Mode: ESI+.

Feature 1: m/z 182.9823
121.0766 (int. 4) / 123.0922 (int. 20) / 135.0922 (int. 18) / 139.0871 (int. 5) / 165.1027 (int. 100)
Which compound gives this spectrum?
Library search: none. No formula scored well. Retention 377 s.

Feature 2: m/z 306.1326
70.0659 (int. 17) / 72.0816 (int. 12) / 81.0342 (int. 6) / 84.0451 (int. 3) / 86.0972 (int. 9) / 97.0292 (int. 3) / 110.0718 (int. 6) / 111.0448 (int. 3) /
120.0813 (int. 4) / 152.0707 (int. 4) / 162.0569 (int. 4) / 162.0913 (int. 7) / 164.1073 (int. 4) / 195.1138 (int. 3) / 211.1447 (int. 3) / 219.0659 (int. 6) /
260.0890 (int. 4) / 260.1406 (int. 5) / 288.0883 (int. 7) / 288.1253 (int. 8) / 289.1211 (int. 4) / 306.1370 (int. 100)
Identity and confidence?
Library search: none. Candidate ion formulas, none certain: C16H20NO5+ 0.82. Top candidate: [M+H]+ of C16H19NO5. Assuming C16H20NO5+: main product ions: 288.1253 C16H18NO4+, 219.0659 C12H11O4+, 164.1073 C10H14NO+, 162.0913 C10H12NO+, 152.0707 C8H10NO2+, 120.0813 C8H10N+, 111.0448 C6H7O2+, 97.0292 C5H5O2+, 86.0972 C5H12N+, 84.0451 C4H6NO+, 81.0342 C5H5O+, 72.0816 C4H10N+, 70.0659 C4H8N+. Retention 377 s.

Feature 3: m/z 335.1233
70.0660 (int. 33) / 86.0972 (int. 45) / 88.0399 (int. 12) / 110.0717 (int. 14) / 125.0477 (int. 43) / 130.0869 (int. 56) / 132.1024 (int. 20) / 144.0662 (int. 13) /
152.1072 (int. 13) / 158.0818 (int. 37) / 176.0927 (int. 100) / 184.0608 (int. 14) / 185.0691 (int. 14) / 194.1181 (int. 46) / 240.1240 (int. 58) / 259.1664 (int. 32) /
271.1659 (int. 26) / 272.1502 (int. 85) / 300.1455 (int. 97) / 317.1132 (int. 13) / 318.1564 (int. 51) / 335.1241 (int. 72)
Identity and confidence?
Ion formula probably C16H19N2O6+. This ion alone may not settle the call. Retention 378 s.
Fragment ions: 70.0660 C4H8N+; 86.0972 C5H12N+; 88.0399 C3H6NO2+; 125.0477 C6H7NO2+•; 130.0869 C6H12NO2+; 132.1024 C6H14NO2+; 144.0662 C6H10NO3+; 152.1072 C9H14NO+; 158.0818 C7H12NO3+; 176.0927 C7H14NO4+; 184.0608 C8H10NO4+; 185.0691 C8H11NO4+•; 194.1181 C11H16NO2+; 335.1241 C16H19N2O6+ (precursor)

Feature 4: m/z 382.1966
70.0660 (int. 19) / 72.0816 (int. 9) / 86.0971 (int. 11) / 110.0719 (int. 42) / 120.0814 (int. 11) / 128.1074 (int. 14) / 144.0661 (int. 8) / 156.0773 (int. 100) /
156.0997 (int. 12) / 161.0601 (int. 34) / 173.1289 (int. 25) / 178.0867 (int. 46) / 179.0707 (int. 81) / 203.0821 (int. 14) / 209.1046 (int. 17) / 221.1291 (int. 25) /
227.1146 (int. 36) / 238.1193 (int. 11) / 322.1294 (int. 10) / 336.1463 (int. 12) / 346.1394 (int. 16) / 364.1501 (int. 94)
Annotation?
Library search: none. No formula scored well. Fragments with one fitting formula: 173.1289 C8H17N2O2+, 156.0773 C6H10N3O2+, 144.0661 C6H10NO3+, 128.1074 C7H14NO+, 120.0814 C8H10N+, 110.0719 C5H8N3+, 86.0971 C5H12N+, 72.0816 C4H10N+, 70.0660 C4H8N+. Retention 377 s.

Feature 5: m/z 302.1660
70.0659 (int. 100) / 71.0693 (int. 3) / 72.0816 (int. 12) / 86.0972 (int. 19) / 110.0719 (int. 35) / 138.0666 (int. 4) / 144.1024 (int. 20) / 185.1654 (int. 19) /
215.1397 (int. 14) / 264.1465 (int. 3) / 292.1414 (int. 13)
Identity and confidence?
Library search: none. No formula scored well. Fragments with one fitting formula: 110.0719 C5H8N3+, 86.0972 C5H12N+, 72.0816 C4H10N+, 70.0659 C4H8N+. Retention 377 s.

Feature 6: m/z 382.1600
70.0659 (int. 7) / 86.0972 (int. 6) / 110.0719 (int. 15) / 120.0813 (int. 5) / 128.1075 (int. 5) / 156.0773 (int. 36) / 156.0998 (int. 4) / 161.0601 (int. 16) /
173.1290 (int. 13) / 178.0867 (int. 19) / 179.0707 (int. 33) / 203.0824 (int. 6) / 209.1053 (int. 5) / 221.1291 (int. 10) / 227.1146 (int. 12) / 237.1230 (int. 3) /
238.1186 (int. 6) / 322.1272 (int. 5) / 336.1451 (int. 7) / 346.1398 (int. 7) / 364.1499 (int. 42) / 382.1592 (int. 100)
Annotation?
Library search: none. No formula scored well. Precursor loses 2 H2O to 346.1398. Fragments with one fitting formula: 173.1290 C8H17N2O2+, 156.0773 C6H10N3O2+, 128.1075 C7H14NO+, 120.0813 C8H10N+, 110.0719 C5H8N3+, 86.0972 C5H12N+, 70.0659 C4H8N+. Retention 377 s.

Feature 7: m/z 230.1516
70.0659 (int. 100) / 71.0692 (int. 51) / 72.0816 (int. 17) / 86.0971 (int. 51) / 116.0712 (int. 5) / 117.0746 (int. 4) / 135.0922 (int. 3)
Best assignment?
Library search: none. No formula scored well. Fragments with one fitting formula: 86.0971 C5H12N+, 72.0816 C4H10N+, 70.0659 C4H8N+. Retention 378 s.

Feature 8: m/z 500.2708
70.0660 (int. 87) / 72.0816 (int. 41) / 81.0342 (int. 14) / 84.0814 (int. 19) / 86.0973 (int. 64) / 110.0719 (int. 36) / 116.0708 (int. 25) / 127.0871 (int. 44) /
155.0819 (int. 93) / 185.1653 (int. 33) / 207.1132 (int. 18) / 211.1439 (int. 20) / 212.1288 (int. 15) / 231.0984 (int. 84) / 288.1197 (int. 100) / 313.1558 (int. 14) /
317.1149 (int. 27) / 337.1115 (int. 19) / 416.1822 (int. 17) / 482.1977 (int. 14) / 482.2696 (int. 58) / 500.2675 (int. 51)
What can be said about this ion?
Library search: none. Candidate ion formulas, none certain: C22H38N5O8+ 0.12. Fragments with one fitting formula: 155.0819 C7H11N2O2+, 127.0871 C6H11N2O+, 116.0708 C5H10NO2+, 110.0719 C5H8N3+, 86.0973 C5H12N+, 84.0814 C5H10N+, 81.0342 C5H5O+, 72.0816 C4H10N+, 70.0660 C4H8N+. Retention 378 s.

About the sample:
Source given for the study: cereal vinegar sediment (food)
Acquired on: Q Exactive HF-X
Method: positive mode, HSS T3, Q Exactive HF-X
Extract: 80% methanol
Material: cereal vinegar sediment
Title: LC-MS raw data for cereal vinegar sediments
Keywords: cereal vinegar sediment, LC-MS
